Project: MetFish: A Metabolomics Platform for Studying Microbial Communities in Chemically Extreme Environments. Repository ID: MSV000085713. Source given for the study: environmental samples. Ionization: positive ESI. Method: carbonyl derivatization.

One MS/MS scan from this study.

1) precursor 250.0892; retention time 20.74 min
Large (>40%) | 157.089 / 206.063 [C11H12NOS+ loss of C2H4O] / 250.090 [C13H16NO2S+ (precursor)]
Medium (10-40%) | 173.084 / 189.024 / 191.040 / 204.048 [C11H10NOS+ loss of C2H6O] / 205.055 / 220.079 [C12H14NOS+ loss of CH2O] / 235.066 / 236.061
Small (<10%) | 158.092 / 160.076 [C10H10NO+ loss of C3H6OS] / 171.104 / 172.075 / 176.053 / 188.053 [C11H10NS+ loss of C2H6O2] / 189.079 / 190.032 / 203.095 / 207.067 / 219.071
Interpretation: C13H16NO2S+; most likely C13H15NO2S as [M+H]+. No structure assigned. (p = 0.89)
